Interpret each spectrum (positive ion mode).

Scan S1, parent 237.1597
237.1596 [73](precursor) 220.1332 [82](C13H18NO2+ (loss of NH3)) 177.0117 [20]
152.0164 [6] 149.0597 [13](C9H9O2+ (piece *C(=O)CCc1ccc(O)cc1)) 146.0601 [10]
121.0648 [5](C8H9O+ (piece *CCc1ccc(O)cc1)) 120.0808 [7](C8H10N+) 107.0491 [100](C7H7O+ hydroxybenzyl)
86.0964 [8](C5H12N+) 84.0808 [8](C5H10N+) 72.0808 [88](C4H10N+ (piece *CCCCN))
70.0652 [8](C4H8N+) 61.0109 [16]
[M+H]+ of C13H20N2O2, probably N-(4-aminobutyl)-3-(4-hydroxyphenyl)propanimidic acid, NCCCCNC(=O)CCc1ccc(O)cc1. (p = 0.72). RT = 40 s.
Candidates for C13H20N2O2 [M+H]+, with the chance of each: 72% N-(4-aminobutyl)-3-(4-hydroxyphenyl)propanimidic acid, NCCCCNC(=O)CCc1ccc(O)cc1; 28% something else

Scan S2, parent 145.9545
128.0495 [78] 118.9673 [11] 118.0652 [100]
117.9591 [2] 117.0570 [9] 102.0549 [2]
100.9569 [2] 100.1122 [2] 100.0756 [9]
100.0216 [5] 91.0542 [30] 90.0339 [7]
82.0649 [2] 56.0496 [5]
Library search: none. Formula: undetermined. RT = 10 s

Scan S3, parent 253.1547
253.1545 [100](precursor) 236.1281 [73](C13H18NO3+ (loss of NH3)) 182.0811 [11](C9H12NO3+ (loss of C4H9N))
165.0546 [38](C9H9O3+ (loss of C4H12N2)) 137.0597 [8](C8H9O2+) 137.0459 [11]
136.0758 [10](C8H10NO+) 123.0440 [83](C7H7O2+) 120.0808 [12](C8H10N+)
110.0713 [17] 86.0964 [6](C5H12N+) 84.0808 [11](C5H10N+)
72.0808 [83](C4H10N+) 70.0652 [21](C4H8N+)
Tentatively N-(4-aminobutyl)-3-(3,4-dihydroxyphenyl)propanimidic acid, NCCCCNC(=O)CCc1ccc(O)c(O)c1 (C13H20N2O3, [M+H]+). (p = 0.54). RT = 41 s.
Candidates for C13H20N2O3 [M+H]+, with the chance of each: 54% N-(4-aminobutyl)-3-(3,4-dihydroxyphenyl)propanimidic acid, NCCCCNC(=O)CCc1ccc(O)c(O)c1; 46% something else

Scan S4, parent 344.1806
344.1817 [9](precursor) 231.0973 [17](C9H15N2O5+) 229.1184 [12](C10H17N2O4+)
209.0919 [9](C10H13N2O3+) 181.0971 [8](C9H13N2O2+) 118.0863 [15](C5H12NO2+)
116.0707 [33](C5H10NO2+) 110.0713 [8](C5H8N3+) 86.0965 [26](C5H12N+)
84.0808 [9](C5H10N+) 84.0444 [14](C4H6NO+) 72.0809 [39](C4H10N+)
70.0652 [100](C4H8N+) 70.0289 [9](C3H4NO+)
Tentatively Glu-Val-Pro, CC(C)C(NC(=O)C(N)CCC(=O)O)C(=O)N1CCCC1C(=O)O or a related isomer (C15H25N3O6, [M+H]+). Likely class: Carboxylic acids and derivatives. (p = 0.56). RT = 79 s.
Candidates for C15H25N3O6 [M+H]+, with the chance of each: 56% Glu-Val-Pro, CC(C)C(NC(=O)C(N)CCC(=O)O)C(=O)N1CCCC1C(=O)O; 4% Val-Glu-Pro, CC(C)C(N)C(=O)NC(CCC(=O)O)C(=O)N1CCCC1C(=O)O; 4% Pro-Glu-Val, CC(C)C(NC(=O)C(CCC(=O)O)NC(=O)C1CCCN1)C(=O)O; 36% something else

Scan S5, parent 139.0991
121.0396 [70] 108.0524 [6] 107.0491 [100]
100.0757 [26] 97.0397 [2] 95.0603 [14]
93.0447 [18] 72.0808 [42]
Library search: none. Formula: undetermined. Low-mass fragments fit 100.0757 C5H10NO+, 95.0603 C5H7N2+, 93.0447 C5H5N2+, 72.0808 C4H10N+. RT = 31 s

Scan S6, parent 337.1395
319.1294 [16](C16H19N2O5+ (loss of H2O)) 302.1019 [18](C16H16NO5+ (loss of H2O + NH3)) 301.0186 [53]
249.9930 [17] 244.9926 [100] 229.0962 [21](C13H13N2O2+)
188.0701 [26](C11H10NO2+) 146.0599 [30](C9H8NO+) 129.1019 [13](C6H13N2O+)
86.0964 [23](C5H12N+) 84.0809 [29](C5H10N+) 84.0443 [17](C4H6NO+)
72.0809 [28](C4H10N+) 70.0653 [53](C4H8N+)
Tentative composition C16H21N2O6+. (p = 0.54). RT = 124 s

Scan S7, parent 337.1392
319.1272 [23] 244.9929 [46] 229.0974 [36](C13H13N2O2+)
188.0699 [36](C11H10NO2+) 156.0810 [23](C11H10N+) 146.0599 [42](C9H8NO+)
130.0653 [23](C9H8N+) 120.0807 [47](C8H10N+) 86.0964 [27](C5H12N+)
84.0808 [53](C5H10N+) 84.0447 [25](C4H6NO+) 81.0336 [27](C5H5O+)
72.0808 [36](C4H10N+) 70.0652 [100](C4H8N+)
Tentative composition C16H21N2O6+. (p = 0.54). RT = 80 s

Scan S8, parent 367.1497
367.1511 [34](precursor) 349.1394 [63](C17H21N2O6+ (loss of H2O)) 332.1130 [25](C17H18NO6+ (loss of H2O + NH3))
229.0973 [40](C13H13N2O2+) 217.0972 [30](C12H13N2O2+) 188.0708 [51](C11H10NO2+)
156.0812 [27](C11H10N+) 146.0601 [62](C9H8NO+) 144.0808 [100](C10H10N+)
130.0651 [30](C9H8N+) 118.0648 [22](C8H8N+) 110.0713 [31]
84.0809 [34](C5H10N+) 70.0652 [51](C4H8N+)
Tentatively 1-beta-D-Glucopyranosyl-L-tryptophan, NC(Cc1cn(C2OC(CO)C(O)C(O)C2O)c2ccccc12)C(=O)O or a related isomer (C17H22N2O7, [M+H]+). (p = 0.58). RT = 81 s.
Candidates for C17H22N2O7 [M+H]+, with the chance of each: 36% 1-beta-D-Glucopyranosyl-L-tryptophan, NC(Cc1cn(C2OC(CO)C(O)C(O)C2O)c2ccccc12)C(=O)O; 6% Tryptophan 2-C-mannoside, NC(Cc1c(C2OC(CO)C(O)C(O)C2O)[nH]c2ccccc12)C(=O)O; 58% something else

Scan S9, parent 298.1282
280.1178 [68](C14H18NO5+ (loss of H2O)) 262.1074 [28](C14H16NO4+ (loss of 2 H2O)) 234.1123 [39](C13H16NO3+ (loss of CH2O2 + H2O))
166.0723 [100] 156.0808 [8](C11H10N+) 152.0567 [20]
144.0807 [8](C10H10N+) 132.0808 [20](C9H10N+) 131.0577 [10]
130.0651 [11](C9H8N+) 120.0808 [31](C8H10N+) 91.0541 [15](C7H7+)
87.0315 [11] 70.0652 [10](C4H8N+)
C14H20NO6+; most likely C14H19NO6 as [M+H]+. No structure assigned. (p = 0.96). RT = 45 s.
Candidates for C14H19NO6 [M+H]+, with the chance of each: 17% O=C(O)C(Cc1ccccc1)NCC(=O)C(O)C(O)CO; 14% O=C(O)C(Cc1ccccc1)NCC1(O)OCC(O)C1O; 69% something else

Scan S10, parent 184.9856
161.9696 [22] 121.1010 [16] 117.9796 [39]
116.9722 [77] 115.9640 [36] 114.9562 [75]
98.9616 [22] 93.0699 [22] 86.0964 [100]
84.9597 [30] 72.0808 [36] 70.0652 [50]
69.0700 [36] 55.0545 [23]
Reads as inorganic or metal-containing ion. This scan alone may not settle the call. (p = 0.78). RT = 72 s

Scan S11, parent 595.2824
449.2243 [21](C18H33N4O9+) 246.1449 [85](C10H20N3O4+) 229.1181 [25](C10H17N2O4+)
212.0920 [28](C10H14NO4+) 204.0872 [31](C8H14NO5+) 188.0709 [25](C11H10NO2+)
187.1075 [16](C8H15N2O3+) 166.0862 [23](C9H12NO2+) 141.1026 [19](C7H13N2O+)
138.0552 [10](C7H8NO2+) 126.0552 [100](C6H8NO2+) 110.0235 [16](C5H4NO2+)
86.0965 [9](C5H12N+) 84.0445 [89](C4H6NO+)
C24H43N4O13+; most likely C24H42N4O13 as [M+H]+. No structure assigned. (p = 0.84). RT = 94 s

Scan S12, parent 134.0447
134.0453 [4](precursor) 116.0342 [6](C4H6NO3+ (loss of H2O)) 106.0652 [8]
102.0916 [4] 92.9001 [4] 88.1030 [11]
88.0757 [6] 88.0393 [60](C3H6NO2+ (loss of CH2O2)) 88.0216 [11]
87.0998 [5] 86.0964 [36] 74.0601 [9]
74.0237 [100](C2H4NO2+ (loss of C2H4O2)) 56.0497 [4]
[M+H]+ of C4H7NO4, probably Aspartic acid, NC(CC(=O)O)C(=O)O. (p = 0.88). RT = 45 s.
Candidates for C4H7NO4 [M+H]+, with the chance of each: 88% Aspartic acid, NC(CC(=O)O)C(=O)O; 12% something else

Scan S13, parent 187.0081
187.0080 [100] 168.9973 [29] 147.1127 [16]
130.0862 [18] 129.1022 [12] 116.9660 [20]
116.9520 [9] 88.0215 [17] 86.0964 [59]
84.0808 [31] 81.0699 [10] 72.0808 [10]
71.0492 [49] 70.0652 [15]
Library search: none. Formula: undetermined. Losses from the precursor: H2O to 168.9973. RT = 90 s

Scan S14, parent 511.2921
511.2922 [100](precursor) 437.2071 [11](C25H29N2O5+ (loss of C3H10N2)) 267.0654 [14](C16H11O4+)
136.0760 [12](C8H10NO+) 129.1387 [32](C7H17N2+) 116.0707 [8](C5H10NO2+)
112.1121 [79](C7H14N+) 110.0714 [18](C5H8N3+) 86.0965 [18](C5H12N+)
84.0809 [50](C5H10N+) 84.0445 [8](C4H6NO+) 72.0809 [28](C4H10N+)
70.0653 [55](C4H8N+) 58.0655 [12](C3H8N+)
Tentative composition C28H39N4O5+. (p = 0.66). RT = 138 s

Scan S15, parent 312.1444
266.1866 [13] 195.0654 [65](C10H11O4+) 165.0547 [55](C9H9O3+)
149.0598 [20](C9H9O2+) 141.1023 [10] 118.0863 [100](C5H12NO2+)
116.0707 [11](C5H10NO2+) 110.0714 [30] 101.0598 [36](C5H9O2+)
100.0758 [12](C5H10NO+) 86.0965 [15](C5H12N+) 84.0808 [19](C5H10N+)
72.0809 [18](C4H10N+) 70.0653 [47](C4H8N+)
Tentative composition C15H22NO6+. (p = 0.66). RT = 136 s

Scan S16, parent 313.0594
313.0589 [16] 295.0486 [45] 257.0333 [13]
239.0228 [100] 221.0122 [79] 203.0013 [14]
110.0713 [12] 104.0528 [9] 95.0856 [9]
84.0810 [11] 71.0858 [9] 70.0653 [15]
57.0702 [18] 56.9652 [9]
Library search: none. Ranked ion formulas (unconfirmed): C11H13N4O5S+ (96% of fragment height). Losses from the precursor: H2O to 295.0486. Low-mass fragments fit 110.0713 C5H8N3+, 95.0856 C7H11+, 84.0810 C5H10N+, 71.0858 C5H11+, 70.0653 C4H8N+, 57.0702 C4H9+. RT = 107 s

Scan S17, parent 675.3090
675.3040 [10](precursor) 248.1145 [13](C11H14N5O2+) 195.0880 [27](C8H11N4O2+)
167.0930 [12](C7H11N4O+) 136.0759 [14](C8H10NO+) 122.0713 [13](C6H8N3+)
110.0714 [100](C5H8N3+) 102.0551 [9](C4H8NO2+) 86.0965 [26](C5H12N+)
84.0809 [13](C5H10N+) 84.0445 [12](C4H6NO+) 83.0605 [11](C4H7N2+)
72.0809 [21](C4H10N+) 70.0653 [54](C4H8N+)
Tentative composition C30H43N8O10+. (p = 0.52). RT = 138 s

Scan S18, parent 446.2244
258.1079 [41](C10H16N3O5+) 244.0938 [10] 187.0721 [28](C7H11N2O4+)
159.0764 [30](C6H11N2O3+) 141.0665 [27](C6H9N2O2+) 102.0550 [28](C4H8NO2+)
101.0711 [8](C4H9N2O+) 86.0964 [100](C5H12N+) 85.0285 [8](C4H5O2+)
84.0810 [9](C5H10N+) 84.0443 [63](C4H6NO+) 83.0605 [7](C4H7N2+)
72.0808 [46](C4H10N+) 70.0652 [29](C4H8N+)
C18H32N5O8+; most likely C18H31N5O8 as [M+H]+. No structure assigned. (p = 0.89). RT = 109 s

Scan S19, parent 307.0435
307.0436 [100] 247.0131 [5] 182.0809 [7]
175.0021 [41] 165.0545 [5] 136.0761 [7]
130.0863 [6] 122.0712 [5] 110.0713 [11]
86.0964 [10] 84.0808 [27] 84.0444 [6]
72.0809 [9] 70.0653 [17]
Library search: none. Ranked ion formulas (unconfirmed): C8H12N4O7P+ (88% of fragment height). Losses from the precursor: C5H8O4 to 175.0021. Low-mass fragments fit 130.0863 C6H12NO2+, 122.0712 C6H8N3+, 110.0713 C5H8N3+, 86.0964 C5H12N+, 84.0808 C5H10N+, 84.0444 C4H6NO+, 72.0809 C4H10N+, 70.0653 C4H8N+. RT = 25 s

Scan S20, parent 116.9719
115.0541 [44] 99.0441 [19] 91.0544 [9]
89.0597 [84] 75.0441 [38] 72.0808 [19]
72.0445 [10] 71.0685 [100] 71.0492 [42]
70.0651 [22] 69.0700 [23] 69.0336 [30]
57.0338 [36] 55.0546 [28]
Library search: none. Formula: undetermined. RT = 10 s

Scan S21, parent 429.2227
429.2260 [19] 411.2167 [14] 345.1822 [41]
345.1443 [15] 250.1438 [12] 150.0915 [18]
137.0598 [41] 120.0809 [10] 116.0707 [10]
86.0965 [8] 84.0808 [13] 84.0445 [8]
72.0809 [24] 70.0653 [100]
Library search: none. Ranked ion formulas (unconfirmed): C20H33N2O8+ (85% of fragment height). Under C20H33N2O8+: assigned ions: 345.1822 C19H25N2O4+, 345.1443 C18H21N2O5+, 250.1438 C14H20NO3+, 150.0915 C9H12NO+, 137.0598 C8H9O2+, 120.0809 C8H10N+, 116.0707 C5H10NO2+, 86.0965 C5H12N+, 84.0808 C5H10N+, 84.0445 C4H6NO+, 72.0809 C4H10N+, 70.0653 C4H8N+. RT = 130 s

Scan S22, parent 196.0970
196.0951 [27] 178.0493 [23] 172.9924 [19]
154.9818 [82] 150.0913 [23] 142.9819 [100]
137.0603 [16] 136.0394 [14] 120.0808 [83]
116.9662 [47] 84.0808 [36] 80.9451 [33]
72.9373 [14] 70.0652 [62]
Ion formula C10H14NO3+; adduct and structure open. RT = 95 s

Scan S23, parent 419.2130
383.0198 [17] 236.9845 [51] 201.1236 [14](C9H17N2O3+)
149.0234 [33](C8H5O3+) 127.0499 [14](C5H7N2O2+) 102.0549 [14](C4H8NO2+)
88.0393 [14](C3H6NO2+) 86.0964 [100](C5H12N+) 84.0445 [25](C4H6NO+)
74.0601 [27](C3H8NO+) 72.0809 [37](C4H10N+) 71.0856 [23](C5H11+)
70.0652 [40](C4H8N+) 57.0701 [15](C4H9+)
C17H31N4O8+; most likely C17H30N4O8 as [M+H]+. No structure assigned. (p = 0.89). RT = 109 s

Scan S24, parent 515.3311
515.3305 [100](precursor) 229.1548 [11](C11H21N2O3+) 183.1130 [9](C9H15N2O2+)
175.1192 [14](C6H15N4O2+) 158.0925 [13](C6H12N3O2+) 131.1180 [14](C6H15N2O+)
129.1023 [13](C6H13N2O+) 116.0707 [25](C5H10NO2+) 110.0714 [16](C5H8N3+)
86.0965 [93](C5H12N+) 84.0809 [16](C5H10N+) 84.0445 [20](C4H6NO+)
72.0809 [32](C4H10N+) 70.0653 [80](C4H8N+)
Tentative composition C22H43N8O6+. (p = 0.52). RT = 133 s

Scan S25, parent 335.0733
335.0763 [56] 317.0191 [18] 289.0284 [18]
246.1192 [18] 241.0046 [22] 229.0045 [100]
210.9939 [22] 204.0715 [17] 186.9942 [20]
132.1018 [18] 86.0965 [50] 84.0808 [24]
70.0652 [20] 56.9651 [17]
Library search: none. Formula: undetermined. Low-mass fragments fit 132.1018 C6H14NO2+, 86.0965 C5H12N+, 84.0808 C5H10N+, 70.0652 C4H8N+. RT = 21 s

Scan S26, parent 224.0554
206.1026 [4] 178.0724 [19] 162.0549 [100](C9H8NO2+ (loss of CH2O3))
144.0444 [4](C9H6NO+ (loss of CH4O4)) 134.0600 [8](C8H8NO+ (loss of C2H2O4)) 130.0863 [4]
129.1021 [3] 116.0494 [4] 86.0964 [6]
84.0808 [13] 84.0444 [4] 74.0600 [6]
72.0809 [5] 56.0498 [3]
Tentative composition C10H10NO5+. The call may need more than this one scan. (p = 0.83). RT = 39 s.
Candidates for C10H9NO5 [M+H]+, with the chance of each: 29% 2,3-dihydro-3,5-dihydroxy-2-oxo-3-indoleacetic acid, O=C(O)CC1(O)C(=O)Nc2ccc(O)cc21; 3% CC1(OC(=O)O)CC2=CC(=O)C(=O)C=C2N1; 3% 4,6-dihydroxy-2-oxo-1,3-dihydroquinoline-4-carboxylic acid, O=C1CC(O)(C(=O)O)c2cc(O)ccc2N1; 65% something else

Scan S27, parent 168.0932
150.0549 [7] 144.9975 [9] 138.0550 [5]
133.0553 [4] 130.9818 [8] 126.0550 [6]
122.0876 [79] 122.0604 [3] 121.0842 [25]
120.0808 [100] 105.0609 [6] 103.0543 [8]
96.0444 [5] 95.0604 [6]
Tentative composition C9H12NO2+. What was isolated is the M+2 isotope of that ion. RT = 28 s

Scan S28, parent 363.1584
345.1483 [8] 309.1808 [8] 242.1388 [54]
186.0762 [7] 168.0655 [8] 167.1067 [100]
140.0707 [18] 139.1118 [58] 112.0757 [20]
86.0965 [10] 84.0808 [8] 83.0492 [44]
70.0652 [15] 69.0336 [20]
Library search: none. Ranked ion formulas (unconfirmed): C15H27N2O6S+ (93% of fragment height). The first would be C15H26N2O6S as [M+H]+. Under C15H27N2O6S+: assigned ions: 345.1483 C15H25N2O5S+, 242.1388 C12H20NO4+, 186.0762 C8H12NO4+, 168.0655 C8H10NO3+, 167.1067 C10H15O2+, 140.0707 C7H10NO2+, 139.1118 C9H15O+, 112.0757 C6H10NO+, 86.0965 C5H12N+, 84.0808 C5H10N+, 83.0492 C5H7O+, 70.0652 C4H8N+, 69.0336 C4H5O+. RT = 137 s

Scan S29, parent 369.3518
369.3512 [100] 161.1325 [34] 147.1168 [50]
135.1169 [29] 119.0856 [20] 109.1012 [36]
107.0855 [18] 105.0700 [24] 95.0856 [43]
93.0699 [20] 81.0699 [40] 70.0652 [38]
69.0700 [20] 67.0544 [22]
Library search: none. Formula: undetermined. Low-mass fragments fit 161.1325 C12H17+, 147.1168 C11H15+, 135.1169 C10H15+, 119.0856 C9H11+, 109.1012 C8H13+, 107.0855 C8H11+, 105.0700 C8H9+, 95.0856 C7H11+, 93.0699 C7H9+, 81.0699 C6H9+, 70.0652 C4H8N+, 69.0700 C5H9+, 67.0544 C5H7+. RT = 77 s

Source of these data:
Organism: Mus musculus
Mass spectrometer: Q Exactive
Preparation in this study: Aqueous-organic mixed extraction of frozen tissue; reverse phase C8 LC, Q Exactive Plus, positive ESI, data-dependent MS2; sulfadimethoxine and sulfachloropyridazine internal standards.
Sample: time: 12 days post infection; material: colon contents; treatment: uninfected control; method: reverse phase C8, positive ESI, Q Exactive Plus, ddMS2
Study: Mice GIMap Large-Intestine Positive
Accession: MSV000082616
